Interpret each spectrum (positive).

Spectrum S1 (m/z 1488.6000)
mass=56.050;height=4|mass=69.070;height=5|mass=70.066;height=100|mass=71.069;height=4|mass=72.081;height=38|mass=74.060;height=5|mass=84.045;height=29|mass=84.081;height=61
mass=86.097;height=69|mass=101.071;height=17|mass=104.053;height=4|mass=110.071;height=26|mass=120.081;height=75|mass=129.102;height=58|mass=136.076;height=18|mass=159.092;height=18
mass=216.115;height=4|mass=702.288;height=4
Small ions: 159.092 C10H11N2+, 136.076 C8H10NO+, 120.081 C8H10N+, 110.071 C5H8N3+, 101.071 C4H9N2O+, 86.097 C5H12N+, 84.081 C5H10N+, 84.045 C4H6NO+, 72.081 C4H10N+, 70.066 C4H8N+. Possible markers: 159.092 (tryptophan immonium), 136.076 (tyrosine immonium), 120.081 (phenylalanine immonium). No formula scored well. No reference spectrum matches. RT 274 s.

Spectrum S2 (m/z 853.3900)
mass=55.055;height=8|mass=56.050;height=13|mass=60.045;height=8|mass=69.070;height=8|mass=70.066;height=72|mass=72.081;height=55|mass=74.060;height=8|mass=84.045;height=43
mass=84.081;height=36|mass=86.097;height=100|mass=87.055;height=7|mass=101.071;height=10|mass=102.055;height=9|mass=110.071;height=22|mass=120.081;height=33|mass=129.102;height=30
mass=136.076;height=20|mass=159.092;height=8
Small ions: 159.092 C10H11N2+, 136.076 C8H10NO+, 120.081 C8H10N+, 110.071 C5H8N3+, 102.055 C4H8NO2+, 101.071 C4H9N2O+, 87.055 C3H7N2O+, 86.097 C5H12N+, 84.081 C5H10N+, 84.045 C4H6NO+, 74.060 C3H8NO+, 72.081 C4H10N+, 70.066 C4H8N+, 69.070 C5H9+, 60.045 C2H6NO+, 56.050 C3H6N+, 55.055 C4H7+. Possible markers: 136.076 (tyrosine immonium), 120.081 (phenylalanine immonium), 110.071 (histidine immonium). No formula scored well. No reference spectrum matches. RT 304 s.

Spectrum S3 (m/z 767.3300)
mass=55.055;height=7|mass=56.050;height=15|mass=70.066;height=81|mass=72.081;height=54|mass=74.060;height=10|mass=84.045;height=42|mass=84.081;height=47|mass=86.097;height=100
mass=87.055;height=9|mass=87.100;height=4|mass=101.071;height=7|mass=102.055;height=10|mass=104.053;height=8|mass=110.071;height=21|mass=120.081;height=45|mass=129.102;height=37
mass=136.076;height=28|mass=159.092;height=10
Small ions: 159.092 C10H11N2+, 120.081 C8H10N+, 110.071 C5H8N3+, 102.055 C4H8NO2+, 101.071 C4H9N2O+, 87.055 C3H7N2O+, 86.097 C5H12N+, 84.081 C5H10N+, 84.045 C4H6NO+, 74.060 C3H8NO+, 72.081 C4H10N+, 70.066 C4H8N+, 56.050 C3H6N+, 55.055 C4H7+. Possible markers: 120.081 (phenylalanine immonium), 110.071 (histidine immonium), 86.097 (leucine or isoleucine immonium). No formula scored well. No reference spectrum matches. RT 317 s.

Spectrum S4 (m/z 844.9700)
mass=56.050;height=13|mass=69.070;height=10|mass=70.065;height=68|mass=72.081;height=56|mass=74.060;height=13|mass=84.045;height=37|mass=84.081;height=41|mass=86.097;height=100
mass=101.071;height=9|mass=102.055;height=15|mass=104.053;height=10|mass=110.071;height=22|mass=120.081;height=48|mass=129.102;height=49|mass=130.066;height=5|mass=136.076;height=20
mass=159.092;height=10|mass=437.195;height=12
Small ions: 159.092 C10H11N2+, 136.076 C8H10NO+, 130.066 C9H8N+, 120.081 C8H10N+, 110.071 C5H8N3+, 102.055 C4H8NO2+, 101.071 C4H9N2O+, 86.097 C5H12N+, 84.081 C5H10N+, 84.045 C4H6NO+, 74.060 C3H8NO+, 72.081 C4H10N+, 70.065 C4H8N+, 69.070 C5H9+, 56.050 C3H6N+. Possible markers: 136.076 (tyrosine immonium), 120.081 (phenylalanine immonium), 110.071 (histidine immonium). No formula scored well. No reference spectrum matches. RT 327 s.

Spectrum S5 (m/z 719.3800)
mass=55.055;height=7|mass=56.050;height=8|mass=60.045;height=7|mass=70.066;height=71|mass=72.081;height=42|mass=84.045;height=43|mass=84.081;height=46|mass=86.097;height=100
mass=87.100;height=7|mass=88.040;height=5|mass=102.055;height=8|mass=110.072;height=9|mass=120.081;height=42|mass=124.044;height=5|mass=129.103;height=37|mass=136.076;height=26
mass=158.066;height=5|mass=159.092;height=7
Small ions: 159.092 C10H11N2+, 136.076 C8H10NO+, 120.081 C8H10N+, 110.072 C5H8N3+, 102.055 C4H8NO2+, 88.040 C3H6NO2+, 86.097 C5H12N+, 84.081 C5H10N+, 84.045 C4H6NO+, 72.081 C4H10N+, 70.066 C4H8N+, 60.045 C2H6NO+, 56.050 C3H6N+, 55.055 C4H7+. Possible markers: 136.076 (tyrosine immonium), 120.081 (phenylalanine immonium), 86.097 (leucine or isoleucine immonium). No formula scored well. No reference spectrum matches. RT 334 s.

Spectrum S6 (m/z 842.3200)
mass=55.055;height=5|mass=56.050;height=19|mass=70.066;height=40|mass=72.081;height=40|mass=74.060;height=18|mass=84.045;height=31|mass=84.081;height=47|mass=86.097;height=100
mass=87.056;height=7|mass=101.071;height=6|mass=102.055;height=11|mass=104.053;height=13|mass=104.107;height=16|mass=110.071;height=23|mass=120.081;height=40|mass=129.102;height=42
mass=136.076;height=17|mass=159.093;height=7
Small ions: 136.076 C8H10NO+, 120.081 C8H10N+, 110.071 C5H8N3+, 104.107 C5H14NO+, 102.055 C4H8NO2+, 101.071 C4H9N2O+, 87.056 C3H7N2O+, 86.097 C5H12N+, 84.081 C5H10N+, 84.045 C4H6NO+, 74.060 C3H8NO+, 72.081 C4H10N+, 70.066 C4H8N+, 56.050 C3H6N+, 55.055 C4H7+. Possible markers: 136.076 (tyrosine immonium), 120.081 (phenylalanine immonium), 110.071 (histidine immonium). No formula scored well. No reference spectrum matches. RT 356 s.

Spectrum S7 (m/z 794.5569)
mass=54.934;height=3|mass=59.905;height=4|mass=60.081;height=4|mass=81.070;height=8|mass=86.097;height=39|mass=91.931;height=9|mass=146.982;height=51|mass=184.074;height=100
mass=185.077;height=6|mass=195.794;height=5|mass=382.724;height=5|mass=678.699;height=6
Small ions: 86.097 C5H12N+, 81.070 C6H9+. No formula scored well. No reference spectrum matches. RT 495 s.

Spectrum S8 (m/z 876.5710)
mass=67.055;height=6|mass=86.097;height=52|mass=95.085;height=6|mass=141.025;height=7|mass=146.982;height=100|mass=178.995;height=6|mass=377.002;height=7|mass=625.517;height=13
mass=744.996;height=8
Small ions: 95.085 C7H11+, 86.097 C5H12N+, 67.055 C5H7+. Possible markers: 86.097 (leucine or isoleucine immonium). No formula scored well. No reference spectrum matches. RT 497 s.

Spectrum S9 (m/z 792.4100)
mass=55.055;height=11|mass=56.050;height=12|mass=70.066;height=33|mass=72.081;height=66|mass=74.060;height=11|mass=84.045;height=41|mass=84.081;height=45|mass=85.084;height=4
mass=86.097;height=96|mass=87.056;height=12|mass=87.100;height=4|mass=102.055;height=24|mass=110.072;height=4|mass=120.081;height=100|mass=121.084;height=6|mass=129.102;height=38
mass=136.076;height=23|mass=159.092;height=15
Small ions: 159.092 C10H11N2+, 136.076 C8H10NO+, 120.081 C8H10N+, 102.055 C4H8NO2+, 87.056 C3H7N2O+, 86.097 C5H12N+, 84.081 C5H10N+, 84.045 C4H6NO+, 74.060 C3H8NO+, 72.081 C4H10N+, 70.066 C4H8N+, 56.050 C3H6N+, 55.055 C4H7+. Possible markers: 159.092 (tryptophan immonium), 136.076 (tyrosine immonium), 120.081 (phenylalanine immonium). No formula scored well. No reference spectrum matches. RT 718 s.

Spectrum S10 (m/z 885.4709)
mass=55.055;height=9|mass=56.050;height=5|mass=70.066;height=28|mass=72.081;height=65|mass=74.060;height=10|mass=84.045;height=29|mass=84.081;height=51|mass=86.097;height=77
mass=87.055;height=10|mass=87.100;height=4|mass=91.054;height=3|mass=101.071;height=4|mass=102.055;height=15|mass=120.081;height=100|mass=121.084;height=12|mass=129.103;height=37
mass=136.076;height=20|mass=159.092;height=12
Small ions: 159.092 C10H11N2+, 136.076 C8H10NO+, 120.081 C8H10N+, 102.055 C4H8NO2+, 87.055 C3H7N2O+, 86.097 C5H12N+, 84.081 C5H10N+, 84.045 C4H6NO+, 74.060 C3H8NO+, 72.081 C4H10N+, 70.066 C4H8N+, 55.055 C4H7+. Possible markers: 136.076 (tyrosine immonium), 120.081 (phenylalanine immonium), 86.097 (leucine or isoleucine immonium). No formula scored well. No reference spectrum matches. RT 720 s.

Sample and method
Source: Mus musculus
Instrument: Q Exactive
Preparation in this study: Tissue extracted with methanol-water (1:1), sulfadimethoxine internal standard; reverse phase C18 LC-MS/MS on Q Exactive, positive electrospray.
Material: jejunum
Extract: methanol-water (1:1)
Method: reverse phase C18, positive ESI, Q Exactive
Study: ABX 3D Mouse Plates 1-16
Keywords: 3DMouse
